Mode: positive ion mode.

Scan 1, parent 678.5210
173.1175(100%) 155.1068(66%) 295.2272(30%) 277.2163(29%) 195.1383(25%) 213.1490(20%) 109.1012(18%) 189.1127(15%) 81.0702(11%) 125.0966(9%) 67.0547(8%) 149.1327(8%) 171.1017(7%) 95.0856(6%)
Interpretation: Low-mass fragments fit 173.1175 C9H17O3+, 171.1017 C9H15O3+, 155.1068 C9H15O2+, 149.1327 C11H17+, 125.0966 C8H13O+, 109.1012 C8H13+, 95.0856 C7H11+, 81.0702 C6H9+, 67.0547 C5H7+. No formula scored well. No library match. Retention time: 8.3 min.

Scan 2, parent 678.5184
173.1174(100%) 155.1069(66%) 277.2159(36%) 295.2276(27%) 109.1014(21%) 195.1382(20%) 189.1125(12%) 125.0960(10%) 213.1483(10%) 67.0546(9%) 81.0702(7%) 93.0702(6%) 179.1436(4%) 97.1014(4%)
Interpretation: Tentative composition C36H72NO10+. Retention time: 8.3 min.
Peak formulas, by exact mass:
- 67.0546: C5H7+
- 81.0702: C6H9+
- 93.0702: C7H9+
- 97.1014: C7H13+
- 109.1014: C8H13+
- 125.0960: C8H13O+
- 155.1069: C9H15O2+
- 173.1174: C9H17O3+
- 179.1436: C12H19O+
- 189.1125: C9H17O4+
- 195.1382: C12H19O2+
- 213.1483: C12H21O3+
- 277.2159: C18H29O2+
- 295.2276: C18H31O3+

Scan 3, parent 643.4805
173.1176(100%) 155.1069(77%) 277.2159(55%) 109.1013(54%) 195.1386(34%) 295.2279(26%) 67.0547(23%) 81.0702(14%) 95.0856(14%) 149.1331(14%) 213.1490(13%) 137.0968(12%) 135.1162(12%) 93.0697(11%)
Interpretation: Low-mass fragments fit 173.1176 C9H17O3+, 155.1069 C9H15O2+, 149.1331 C11H17+, 137.0968 C9H13O+, 109.1013 C8H13+, 95.0856 C7H11+, 93.0697 C7H9+, 81.0702 C6H9+, 67.0547 C5H7+. Formula candidates: C36H67O9+ 0.22. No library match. Retention time: 8.3 min.

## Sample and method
Mass spectrometer: Q Exactive
Extract: methanol-water 1:1
Method: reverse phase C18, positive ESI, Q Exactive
Material: Burger
Study: Burger ingredients common human diet
